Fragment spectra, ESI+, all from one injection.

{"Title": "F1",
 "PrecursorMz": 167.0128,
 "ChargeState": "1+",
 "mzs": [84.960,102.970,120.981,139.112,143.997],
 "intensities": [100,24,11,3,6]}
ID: Likely calcium adduct ion: CaC5H7N2O2+. Observed at 155 s.

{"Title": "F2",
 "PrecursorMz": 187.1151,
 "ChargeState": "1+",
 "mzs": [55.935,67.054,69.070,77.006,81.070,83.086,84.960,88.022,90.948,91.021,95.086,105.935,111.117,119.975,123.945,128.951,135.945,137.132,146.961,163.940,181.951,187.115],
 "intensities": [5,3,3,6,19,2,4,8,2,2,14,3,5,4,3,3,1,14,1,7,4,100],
 "ion": ["","C5H7+","C5H9+","C2H5OS+","C6H9+","C6H11+","","","","C3H7OS+ (C7H12 lost)","C7H11+ (C3H8OS lost)","","C8H15+ (C2H4OS lost)","","","","","C10H17+ (H2OS lost)","","","","C10H19OS+ (precursor)"]}
ID: Ion C10H19OS+, likely [M+H]+ of C10H18OS; structure open. Observed at 153 s.
Possible structures for C10H18OS [M+H]+ (probability): 2-hydroxysulfanyl-1,7,7-trimethylbicyclo[2.2.1]heptane, CC1(C)C2CCC1(C)C(SO)C2 (0.18) | other (0.82)

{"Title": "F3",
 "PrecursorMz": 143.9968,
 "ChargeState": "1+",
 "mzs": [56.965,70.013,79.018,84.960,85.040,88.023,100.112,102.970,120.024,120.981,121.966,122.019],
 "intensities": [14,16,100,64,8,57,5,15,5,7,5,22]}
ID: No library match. No confident formula. Low-mass fragments fit 79.018 C5H3O+. Observed at 160 s.

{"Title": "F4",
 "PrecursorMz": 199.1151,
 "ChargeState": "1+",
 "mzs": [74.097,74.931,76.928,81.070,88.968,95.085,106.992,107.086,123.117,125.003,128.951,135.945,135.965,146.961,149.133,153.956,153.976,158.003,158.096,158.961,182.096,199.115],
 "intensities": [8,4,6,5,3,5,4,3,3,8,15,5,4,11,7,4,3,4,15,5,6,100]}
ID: The ion is C11H19OS+. A better scan would help confirm this. Observed at 160 s.

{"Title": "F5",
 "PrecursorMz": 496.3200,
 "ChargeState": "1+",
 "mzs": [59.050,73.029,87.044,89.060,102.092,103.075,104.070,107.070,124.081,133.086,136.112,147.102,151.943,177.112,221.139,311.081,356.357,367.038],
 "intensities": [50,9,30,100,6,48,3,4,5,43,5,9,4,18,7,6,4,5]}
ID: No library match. No confident formula. Low-mass fragments fit 136.112 C9H14N+, 102.092 C5H12NO+, 89.060 C4H9O2+, 87.044 C4H7O2+, 73.029 C3H5O2+, 59.050 C3H7O+. Commonly read as 89.060 (polyethylene glycol unit), though other structures fit. Observed at 157 s.

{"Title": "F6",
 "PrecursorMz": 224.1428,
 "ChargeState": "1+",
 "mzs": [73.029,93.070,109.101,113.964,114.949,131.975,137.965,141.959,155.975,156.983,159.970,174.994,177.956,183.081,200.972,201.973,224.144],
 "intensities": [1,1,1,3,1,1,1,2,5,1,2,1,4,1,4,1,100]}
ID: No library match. No confident formula. Low-mass fragments fit 109.101 C8H13+, 93.070 C7H9+. Observed at 157 s.

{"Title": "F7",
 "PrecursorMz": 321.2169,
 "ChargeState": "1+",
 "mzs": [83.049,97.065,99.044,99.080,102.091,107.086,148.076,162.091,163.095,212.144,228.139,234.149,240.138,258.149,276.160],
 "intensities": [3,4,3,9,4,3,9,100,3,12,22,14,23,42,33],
 "ion": ["","","","C6H11O+","","","C9H10NO+","C10H12NO+","","C15H18N+","C15H18NO+ (C3H11NO2 lost)","C14H20NO2+ (C4H9NO lost)","C16H18NO+ (C2H11NO2 lost)","C16H20NO2+ (C2H9NO lost)","C16H22NO3+ (C2H7N lost)"]}
ID: Best ion formula, uncertain: C18H29N2O3+. Observed at 152 s.

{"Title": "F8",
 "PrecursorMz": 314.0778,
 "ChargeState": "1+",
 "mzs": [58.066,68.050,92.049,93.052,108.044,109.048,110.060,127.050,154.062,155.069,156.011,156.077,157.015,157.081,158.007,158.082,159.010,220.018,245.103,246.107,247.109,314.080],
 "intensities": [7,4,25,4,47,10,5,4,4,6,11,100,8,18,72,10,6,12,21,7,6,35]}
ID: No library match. No confident formula. Low-mass fragments fit 158.082 C7H12NO3+, 92.049 C6H6N+, 58.066 C3H8N+. Observed at 158 s.

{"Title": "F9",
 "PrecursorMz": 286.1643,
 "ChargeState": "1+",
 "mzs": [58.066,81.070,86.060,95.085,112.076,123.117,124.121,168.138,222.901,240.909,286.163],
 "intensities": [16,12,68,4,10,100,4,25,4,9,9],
 "ion": ["C3H8N+","C6H9+","C4H8NO+","","C6H10NO+","C9H15+","","C10H18NO+","","","C14H24NO5+ (precursor)"]}
ID: Ion C14H24NO5+, likely [M+H]+ of C14H23NO5; structure open. Observed at 149 s.

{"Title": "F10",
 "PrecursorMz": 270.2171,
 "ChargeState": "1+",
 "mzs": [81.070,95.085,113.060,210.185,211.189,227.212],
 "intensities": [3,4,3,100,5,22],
 "ion": ["","","","C13H24NO+ (CH4N2O lost)","","C13H27N2O+ (HNCO lost)"]}
ID: Ion C14H28N3O2+, likely [M+H]+ of C14H27N3O2; structure open. Observed at 156 s.

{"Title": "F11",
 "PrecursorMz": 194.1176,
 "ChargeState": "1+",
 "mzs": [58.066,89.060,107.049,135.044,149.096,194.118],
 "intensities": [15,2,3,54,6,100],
 "ion": ["C3H8N+","","C7H7O+ (C4H9NO lost)","C8H7O2+ (C3H9N lost)","C10H13O+ (CH3NO lost)","C11H16NO2+ (precursor)"]}
ID: Ion C11H16NO2+, likely [M]+ of C11H16NO2; structure open. Observed at 155 s.
Possible structures for C11H16NO2 [M]+ (probability): (4-carboxyphenyl)methyl-trimethylazanium, C[N+](C)(C)Cc1ccc(C(=O)O)cc1 (0.57) | (3-carboxyphenyl)methyl-trimethylazanium, C[N+](C)(C)Cc1cccc(C(=O)O)c1 (0.06) | other (0.37)

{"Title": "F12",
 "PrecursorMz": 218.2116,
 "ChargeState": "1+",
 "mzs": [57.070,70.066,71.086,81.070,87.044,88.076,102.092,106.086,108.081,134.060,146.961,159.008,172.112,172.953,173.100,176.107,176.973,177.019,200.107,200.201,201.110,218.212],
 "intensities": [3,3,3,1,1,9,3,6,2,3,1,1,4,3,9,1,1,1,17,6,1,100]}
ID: The ion is C12H28NO2+. Observed at 147 s.

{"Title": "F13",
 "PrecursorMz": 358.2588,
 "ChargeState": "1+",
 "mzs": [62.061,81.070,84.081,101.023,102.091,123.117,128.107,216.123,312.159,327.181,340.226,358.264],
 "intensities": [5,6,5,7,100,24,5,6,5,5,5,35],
 "ion": ["C2H8NO+","C6H9+","C5H10N+","C4H5O3+","C5H12NO+","C9H15+","C7H14NO+","C10H18NO4+","","","",""]}
ID: Best ion formula, uncertain: C19H36NO5+. Observed at 155 s.
Possible structures for C19H35NO5 [M+H]+ (probability): CCCCOC(=O)CCC(=O)OC1CC(C)(C)N(CCO)C(C)(C)C1 (in silico) (0.12) | other (0.88)

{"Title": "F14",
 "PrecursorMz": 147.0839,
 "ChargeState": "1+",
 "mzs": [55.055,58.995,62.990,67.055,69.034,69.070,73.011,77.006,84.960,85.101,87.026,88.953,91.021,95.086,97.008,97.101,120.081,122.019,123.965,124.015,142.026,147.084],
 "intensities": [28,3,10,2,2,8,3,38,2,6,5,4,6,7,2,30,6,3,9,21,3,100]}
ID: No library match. Formula candidates: C7H15OS+, score 0.51. If right, neutral C7H14OS, [M+H]+. If C7H15OS+: assigned ions: 97.101 C7H13+, 95.086 C7H11+, 91.021 C3H7OS+, 87.026 C4H7S+, 85.101 C6H13+, 77.006 C2H5OS+, 73.011 C3H5S+, 69.070 C5H9+, 69.034 C4H5O+, 67.055 C5H7+, 62.990 CH3OS+, 58.995 C2H3S+, 55.055 C4H7+. Neutral losses: C4H8 to 91.021. Observed at 159 s.

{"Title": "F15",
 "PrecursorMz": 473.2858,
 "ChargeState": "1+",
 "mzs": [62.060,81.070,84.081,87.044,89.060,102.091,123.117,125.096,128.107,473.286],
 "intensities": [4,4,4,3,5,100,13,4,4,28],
 "ion": ["","C6H9+","","","C4H9O2+","C5H12NO+","C9H15+","","C7H14NO+","C23H41N2O8+ (precursor)"]}
ID: Best ion formula, uncertain: C23H41N2O8+. Observed at 149 s.

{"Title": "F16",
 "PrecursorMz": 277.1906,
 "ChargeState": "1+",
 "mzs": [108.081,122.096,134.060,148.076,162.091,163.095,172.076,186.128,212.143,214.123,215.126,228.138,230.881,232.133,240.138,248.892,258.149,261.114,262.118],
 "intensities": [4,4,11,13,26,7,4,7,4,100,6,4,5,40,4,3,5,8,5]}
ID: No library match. Formula candidates: C16H25N2O2+, score 0.35. Neutral losses: C2H7N to 232.133. Observed at 152 s.

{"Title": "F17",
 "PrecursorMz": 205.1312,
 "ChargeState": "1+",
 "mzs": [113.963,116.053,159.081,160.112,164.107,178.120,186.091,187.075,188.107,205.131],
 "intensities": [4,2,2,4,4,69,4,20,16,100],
 "ion": ["","","","","C10H14NO+ (H4NNa lost)","C9H17NNaO+ (HCN lost)","","","","C10H18N2NaO+ (precursor)"]}
ID: The ion is C10H18N2NaO+. A better scan would help confirm this. Observed at 152 s.

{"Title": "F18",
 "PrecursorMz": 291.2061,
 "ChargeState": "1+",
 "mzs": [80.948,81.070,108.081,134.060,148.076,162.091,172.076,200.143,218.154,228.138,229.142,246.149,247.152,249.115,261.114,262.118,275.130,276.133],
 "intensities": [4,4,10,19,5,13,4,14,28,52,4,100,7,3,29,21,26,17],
 "ion": ["","","C7H10N+","C8H8NO+","C9H10NO+","C10H12NO+","","C14H18N+ (C3H9NO2 lost)","C14H20NO+ (C3H7NO lost)","C15H18NO+ (C2H9NO lost)","","C15H20NO2+ (C2H7N lost)","","","","","",""]}
ID: Best ion formula, uncertain: C17H27N2O2+. Observed at 160 s.

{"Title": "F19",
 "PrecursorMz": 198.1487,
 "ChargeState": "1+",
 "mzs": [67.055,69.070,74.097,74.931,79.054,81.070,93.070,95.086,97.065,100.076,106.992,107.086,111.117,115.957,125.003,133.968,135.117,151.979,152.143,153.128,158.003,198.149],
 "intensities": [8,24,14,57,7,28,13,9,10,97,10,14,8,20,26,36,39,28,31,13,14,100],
 "ion": ["C5H7+","C5H9+","C4H12N+","","C6H7+","C6H9+","C7H9+","C7H11+","C6H9O+","C5H10NO+ (C6H10O lost)","","C8H11+ (C3H9NO2 lost)","C8H15+ (C3H5NO2 lost)","","","","C10H15+ (CH5NO2 lost)","","C10H18N+ (CH2O2 lost)","C10H17O+ (CH3NO lost)","","C11H20NO2+ (precursor)"]}
ID: The ion is C11H20NO2+. A better scan would help confirm this. Observed at 150 s.

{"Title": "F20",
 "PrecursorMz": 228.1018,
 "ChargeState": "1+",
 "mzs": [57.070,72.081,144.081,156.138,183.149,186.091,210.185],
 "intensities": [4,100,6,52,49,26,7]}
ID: Best ion formula, uncertain: C14H14NO2+. This ion alone may not settle the call. Observed at 149 s.

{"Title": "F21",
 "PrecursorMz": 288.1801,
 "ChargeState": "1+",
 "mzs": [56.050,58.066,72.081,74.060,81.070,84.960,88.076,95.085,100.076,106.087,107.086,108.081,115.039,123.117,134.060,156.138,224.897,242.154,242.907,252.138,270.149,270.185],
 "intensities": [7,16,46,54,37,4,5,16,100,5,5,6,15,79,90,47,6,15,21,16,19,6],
 "ion": ["C3H6N+","C3H8N+","C4H10N+","C3H8NO+","C6H9+","","C4H10NO+","C7H11+","C5H10NO+","C4H12NO2+","C8H11+","C7H10N+","C5H7O3+","C9H15+","C8H8NO+","C9H18NO+","","","","","",""]}
ID: Tentatively COC(=O)CCC(=O)OC1CC(C)(C)N(O)C(C)(C)C1 (C14H25NO5, [M+H]+). Observed at 145 s.
Possible structures for C14H25NO5 [M+H]+ (probability): COC(=O)CCC(=O)OC1CC(C)(C)N(O)C(C)(C)C1 (0.70) | other (0.30)

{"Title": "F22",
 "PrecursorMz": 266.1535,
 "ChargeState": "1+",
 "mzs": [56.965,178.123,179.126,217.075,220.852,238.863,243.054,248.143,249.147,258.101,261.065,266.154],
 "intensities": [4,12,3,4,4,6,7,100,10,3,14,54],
 "ion": ["","C11H16NO+ (C7H4 lost)","","","","","","C18H18N+ (H2O lost)","","","","C18H20NO+ (precursor)"]}
ID: Best ion formula, uncertain: C18H20NO+. Observed at 150 s.

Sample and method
Source given for the study: environmental samples
Mass spectrometer: Q Exactive
Preparation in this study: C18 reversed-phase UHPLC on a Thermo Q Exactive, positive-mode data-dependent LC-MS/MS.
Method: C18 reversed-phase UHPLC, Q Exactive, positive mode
Title: EMP 500 Metabolomics
Accession: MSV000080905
